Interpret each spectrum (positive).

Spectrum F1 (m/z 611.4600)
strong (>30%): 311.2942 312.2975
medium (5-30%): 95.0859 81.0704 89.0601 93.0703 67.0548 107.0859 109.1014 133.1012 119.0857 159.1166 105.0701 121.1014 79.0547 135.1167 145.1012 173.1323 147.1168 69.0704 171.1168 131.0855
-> Fragments with one fitting formula: 173.1323 C13H17+, 171.1168 C13H15+, 159.1166 C12H15+, 147.1168 C11H15+, 145.1012 C11H13+, 135.1167 C10H15+, 133.1012 C10H13+, 131.0855 C10H11+, 119.0857 C9H11+, 109.1014 C8H13+, 107.0859 C8H11+, 105.0701 C8H9+, 95.0859 C7H11+, 93.0703 C7H9+, 89.0601 C4H9O2+, 81.0704 C6H9+, 79.0547 C6H7+, 69.0704 C5H9+. Possible markers: 89.0601 (polyethylene glycol unit). tR 8.3 min.

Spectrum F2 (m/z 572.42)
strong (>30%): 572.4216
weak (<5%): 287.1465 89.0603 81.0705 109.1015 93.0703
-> Fragments with one fitting formula: 109.1015 C8H13+, 93.0703 C7H9+, 89.0603 C4H9O2+. Possible markers: 89.0603 (polyethylene glycol unit). tR 8.4 min.

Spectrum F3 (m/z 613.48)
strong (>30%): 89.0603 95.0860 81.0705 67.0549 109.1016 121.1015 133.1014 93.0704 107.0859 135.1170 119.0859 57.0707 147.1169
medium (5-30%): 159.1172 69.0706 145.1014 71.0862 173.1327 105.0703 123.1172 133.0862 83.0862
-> Fragments with one fitting formula: 173.1327 C13H17+, 159.1172 C12H15+, 147.1169 C11H15+, 145.1014 C11H13+, 135.1170 C10H15+, 133.1014 C10H13+, 133.0862 C6H13O3+, 123.1172 C9H15+, 119.0859 C9H11+, 109.1016 C8H13+, 107.0859 C8H11+, 105.0703 C8H9+, 95.0860 C7H11+, 93.0704 C7H9+, 89.0603 C4H9O2+, 81.0705 C6H9+. Possible markers: 133.0862 (polyethylene glycol unit), 89.0603 (polyethylene glycol unit). tR 8.5 min.

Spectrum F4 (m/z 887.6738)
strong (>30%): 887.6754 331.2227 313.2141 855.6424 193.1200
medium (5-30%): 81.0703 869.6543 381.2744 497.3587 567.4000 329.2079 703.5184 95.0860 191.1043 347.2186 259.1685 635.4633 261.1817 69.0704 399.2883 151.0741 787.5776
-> Fragments with one fitting formula: 95.0860 C7H11+, 81.0703 C6H9+, 69.0704 C5H9+. tR 8.5 min.

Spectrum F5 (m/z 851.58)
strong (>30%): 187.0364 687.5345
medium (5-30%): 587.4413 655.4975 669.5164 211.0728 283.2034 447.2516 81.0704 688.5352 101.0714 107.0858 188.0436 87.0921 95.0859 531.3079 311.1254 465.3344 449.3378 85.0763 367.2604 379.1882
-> Fragments with one fitting formula: 107.0858 C8H11+, 101.0714 C4H9N2O+, 95.0859 C7H11+, 87.0921 C4H11N2+, 85.0763 C4H9N2+, 81.0704 C6H9+. tR 8.5 min.

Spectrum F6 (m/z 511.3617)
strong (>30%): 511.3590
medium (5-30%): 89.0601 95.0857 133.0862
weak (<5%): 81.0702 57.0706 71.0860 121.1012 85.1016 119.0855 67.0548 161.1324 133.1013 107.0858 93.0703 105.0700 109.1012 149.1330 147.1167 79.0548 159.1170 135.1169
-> Fragments with one fitting formula: 161.1324 C12H17+, 159.1170 C12H15+, 149.1330 C11H17+, 147.1167 C11H15+, 135.1169 C10H15+, 133.1013 C10H13+, 133.0862 C6H13O3+, 119.0855 C9H11+, 109.1012 C8H13+, 107.0858 C8H11+, 105.0700 C8H9+, 95.0857 C7H11+, 93.0703 C7H9+, 89.0601 C4H9O2+, 85.1016 C6H13+, 81.0702 C6H9+, 79.0548 C6H7+, 71.0860 C5H11+, 67.0548 C5H7+. Possible markers: 133.0862 (polyethylene glycol unit), 89.0601 (polyethylene glycol unit). tR 8.5 min.

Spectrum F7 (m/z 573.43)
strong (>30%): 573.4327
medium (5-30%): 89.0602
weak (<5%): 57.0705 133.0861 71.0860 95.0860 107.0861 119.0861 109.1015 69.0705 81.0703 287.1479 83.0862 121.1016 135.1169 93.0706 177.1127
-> Fragments with one fitting formula: 135.1169 C10H15+, 133.0861 C6H13O3+, 119.0861 C9H11+, 109.1015 C8H13+, 107.0861 C8H11+, 95.0860 C7H11+, 89.0602 C4H9O2+, 81.0703 C6H9+, 71.0860 C5H11+. Possible markers: 133.0861 (polyethylene glycol unit), 89.0602 (polyethylene glycol unit). tR 8.5 min.

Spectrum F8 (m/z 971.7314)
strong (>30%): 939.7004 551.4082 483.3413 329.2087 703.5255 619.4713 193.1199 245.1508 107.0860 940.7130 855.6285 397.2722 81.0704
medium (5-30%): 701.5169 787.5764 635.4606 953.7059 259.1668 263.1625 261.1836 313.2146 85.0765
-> Fragments with one fitting formula: 107.0860 C8H11+, 85.0765 C4H9N2+, 81.0704 C6H9+. tR 8.5 min.

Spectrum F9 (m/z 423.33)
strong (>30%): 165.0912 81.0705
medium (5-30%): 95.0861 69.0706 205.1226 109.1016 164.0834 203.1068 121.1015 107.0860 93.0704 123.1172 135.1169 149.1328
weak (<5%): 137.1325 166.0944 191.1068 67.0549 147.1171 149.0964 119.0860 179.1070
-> Fragments with one fitting formula: 165.0912 C10H13O2+, 149.1328 C11H17+, 135.1169 C10H15+, 123.1172 C9H15+, 109.1016 C8H13+, 107.0860 C8H11+, 95.0861 C7H11+, 93.0704 C7H9+. tR 8.6 min.

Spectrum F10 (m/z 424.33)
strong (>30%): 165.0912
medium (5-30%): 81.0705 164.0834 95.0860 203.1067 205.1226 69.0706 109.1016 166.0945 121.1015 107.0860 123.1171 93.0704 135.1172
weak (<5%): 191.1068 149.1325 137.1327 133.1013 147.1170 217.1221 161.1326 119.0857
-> Fragments with one fitting formula: 165.0912 C10H13O2+, 135.1172 C10H15+, 123.1171 C9H15+, 109.1016 C8H13+, 107.0860 C8H11+, 95.0860 C7H11+, 93.0704 C7H9+, 81.0705 C6H9+. tR 8.6 min.

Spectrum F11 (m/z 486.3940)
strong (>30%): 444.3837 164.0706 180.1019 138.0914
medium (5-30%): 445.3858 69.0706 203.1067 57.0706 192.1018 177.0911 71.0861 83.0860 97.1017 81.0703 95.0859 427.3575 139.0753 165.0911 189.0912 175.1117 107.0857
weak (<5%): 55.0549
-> Fragments with one fitting formula: 138.0914 C8H12NO+, 107.0857 C8H11+, 97.1017 C7H13+, 95.0859 C7H11+, 83.0860 C6H11+, 81.0703 C6H9+, 71.0861 C5H11+. tR 8.7 min.

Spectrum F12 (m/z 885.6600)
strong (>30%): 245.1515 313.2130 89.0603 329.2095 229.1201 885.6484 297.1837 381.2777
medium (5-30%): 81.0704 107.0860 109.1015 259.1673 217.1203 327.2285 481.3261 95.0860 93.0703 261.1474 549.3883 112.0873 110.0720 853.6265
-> Fragments with one fitting formula: 112.0873 C5H10N3+, 109.1015 C8H13+, 107.0860 C8H11+, 95.0860 C7H11+, 93.0703 C7H9+, 89.0603 C4H9O2+, 81.0704 C6H9+. Possible markers: 89.0603 (polyethylene glycol unit). tR 8.7 min.

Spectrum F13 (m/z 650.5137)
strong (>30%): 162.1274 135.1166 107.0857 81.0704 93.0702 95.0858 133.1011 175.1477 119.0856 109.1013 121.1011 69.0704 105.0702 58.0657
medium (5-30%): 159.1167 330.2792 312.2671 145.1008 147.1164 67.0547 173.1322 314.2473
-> Fragments with one fitting formula: 159.1167 C12H15+, 135.1166 C10H15+, 133.1011 C10H13+, 119.0856 C9H11+, 109.1013 C8H13+, 107.0857 C8H11+, 105.0702 C8H9+, 95.0858 C7H11+, 93.0702 C7H9+, 81.0704 C6H9+, 69.0704 C5H9+, 67.0547 C5H7+. tR 8.8 min.

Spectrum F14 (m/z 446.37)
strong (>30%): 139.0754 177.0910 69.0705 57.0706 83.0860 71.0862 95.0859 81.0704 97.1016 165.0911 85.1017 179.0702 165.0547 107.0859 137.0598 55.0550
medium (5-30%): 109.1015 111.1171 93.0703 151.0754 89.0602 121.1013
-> Fragments with one fitting formula: 111.1171 C8H15+, 109.1015 C8H13+, 107.0859 C8H11+, 97.1016 C7H13+, 95.0859 C7H11+, 93.0703 C7H9+, 89.0602 C4H9O2+, 85.1017 C6H13+, 83.0860 C6H11+, 81.0704 C6H9+. Possible markers: 89.0602 (polyethylene glycol unit). tR 8.9 min.

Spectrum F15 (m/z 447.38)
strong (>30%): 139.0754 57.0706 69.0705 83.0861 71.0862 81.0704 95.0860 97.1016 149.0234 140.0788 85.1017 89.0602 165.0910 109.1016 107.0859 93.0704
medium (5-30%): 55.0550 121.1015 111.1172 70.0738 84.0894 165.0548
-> Fragments with one fitting formula: 111.1172 C8H15+, 109.1016 C8H13+, 107.0859 C8H11+, 97.1016 C7H13+, 95.0860 C7H11+, 93.0704 C7H9+, 89.0602 C4H9O2+, 85.1017 C6H13+, 83.0861 C6H11+, 81.0704 C6H9+. Possible markers: 89.0602 (polyethylene glycol unit). tR 8.9 min.

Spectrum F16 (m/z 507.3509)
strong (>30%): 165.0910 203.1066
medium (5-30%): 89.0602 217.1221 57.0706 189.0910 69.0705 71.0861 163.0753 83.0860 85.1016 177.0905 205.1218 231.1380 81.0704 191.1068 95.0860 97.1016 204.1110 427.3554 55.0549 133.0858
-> Fragments with one fitting formula: 133.0858 C6H13O3+, 97.1016 C7H13+, 95.0860 C7H11+, 89.0602 C4H9O2+, 85.1016 C6H13+, 83.0860 C6H11+, 81.0704 C6H9+, 69.0705 C5H9+. Possible markers: 89.0602 (polyethylene glycol unit). tR 8.9 min.

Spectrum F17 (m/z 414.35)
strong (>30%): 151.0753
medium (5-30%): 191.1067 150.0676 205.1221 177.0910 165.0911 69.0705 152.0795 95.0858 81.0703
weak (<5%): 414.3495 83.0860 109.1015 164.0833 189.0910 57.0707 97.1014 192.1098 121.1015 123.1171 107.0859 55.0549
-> Fragments with one fitting formula: 95.0858 C7H11+, 81.0703 C6H9+. tR 8.9 min.

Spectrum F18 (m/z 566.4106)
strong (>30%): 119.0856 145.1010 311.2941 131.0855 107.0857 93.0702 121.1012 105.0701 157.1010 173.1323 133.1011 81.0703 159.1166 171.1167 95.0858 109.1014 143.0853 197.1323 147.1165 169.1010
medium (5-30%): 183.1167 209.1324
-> Fragments with one fitting formula: 173.1323 C13H17+, 171.1167 C13H15+, 157.1010 C12H13+, 145.1010 C11H13+, 133.1011 C10H13+, 131.0855 C10H11+, 119.0856 C9H11+, 109.1014 C8H13+, 107.0857 C8H11+, 105.0701 C8H9+, 95.0858 C7H11+, 93.0702 C7H9+, 81.0703 C6H9+. tR 9.0 min.

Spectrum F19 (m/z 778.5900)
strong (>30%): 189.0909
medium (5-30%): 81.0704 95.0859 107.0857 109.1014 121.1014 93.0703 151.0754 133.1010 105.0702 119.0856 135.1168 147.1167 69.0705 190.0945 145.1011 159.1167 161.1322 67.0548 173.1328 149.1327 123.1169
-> Fragments with one fitting formula: 173.1328 C13H17+, 159.1167 C12H15+, 149.1327 C11H17+, 147.1167 C11H15+, 145.1011 C11H13+, 135.1168 C10H15+, 133.1010 C10H13+, 123.1169 C9H15+, 119.0856 C9H11+, 109.1014 C8H13+, 107.0857 C8H11+, 105.0702 C8H9+, 95.0859 C7H11+, 93.0703 C7H9+, 81.0704 C6H9+, 69.0705 C5H9+, 67.0548 C5H7+. tR 9.2 min.

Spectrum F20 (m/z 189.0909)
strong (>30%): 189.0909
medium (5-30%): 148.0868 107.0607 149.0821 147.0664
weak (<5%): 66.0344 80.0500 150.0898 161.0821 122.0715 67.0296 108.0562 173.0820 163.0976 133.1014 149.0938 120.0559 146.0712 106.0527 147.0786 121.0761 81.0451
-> Fragments with one fitting formula: 148.0868 C8H10N3+, 146.0712 C8H8N3+, 133.1014 C10H13+, 122.0715 C6H8N3+, 121.0761 C7H9N2+, 120.0559 C6H6N3+, 108.0562 C5H6N3+, 81.0451 C4H5N2+, 80.0500 C5H6N+, 67.0296 C3H3N2+, 66.0344 C4H4N+. tR 9.2 min.

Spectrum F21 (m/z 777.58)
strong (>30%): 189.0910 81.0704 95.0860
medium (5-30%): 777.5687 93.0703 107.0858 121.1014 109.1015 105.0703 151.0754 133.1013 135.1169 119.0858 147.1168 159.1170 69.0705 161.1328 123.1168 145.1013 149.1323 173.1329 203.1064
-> Fragments with one fitting formula: 173.1329 C13H17+, 161.1328 C12H17+, 159.1170 C12H15+, 147.1168 C11H15+, 145.1013 C11H13+, 135.1169 C10H15+, 133.1013 C10H13+, 123.1168 C9H15+, 119.0858 C9H11+, 109.1015 C8H13+, 107.0858 C8H11+, 105.0703 C8H9+, 95.0860 C7H11+, 93.0703 C7H9+, 81.0704 C6H9+, 69.0705 C5H9+. tR 9.3 min.

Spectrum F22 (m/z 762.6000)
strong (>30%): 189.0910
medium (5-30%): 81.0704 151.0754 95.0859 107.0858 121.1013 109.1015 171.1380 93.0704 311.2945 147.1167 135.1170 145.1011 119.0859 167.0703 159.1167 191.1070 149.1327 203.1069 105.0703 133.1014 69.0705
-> Fragments with one fitting formula: 171.1380 C10H19O2+, 159.1167 C12H15+, 149.1327 C11H17+, 147.1167 C11H15+, 145.1011 C11H13+, 135.1170 C10H15+, 133.1014 C10H13+, 119.0859 C9H11+, 109.1015 C8H13+, 107.0858 C8H11+, 105.0703 C8H9+, 95.0859 C7H11+, 93.0704 C7H9+, 81.0704 C6H9+. tR 9.4 min.

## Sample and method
Organism or sample type: Euphorbiaceae
Acquired on: Q-Exactive Plus
Preparation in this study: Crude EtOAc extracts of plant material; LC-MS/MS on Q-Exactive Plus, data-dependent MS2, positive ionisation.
Sample metadata: setting: New Caledonia; material: plant crude extract; extract: ethyl acetate; method: Q-Exactive Plus, ddMS2, positive mode
Study: New Caledonian Euphorbiaceae part2
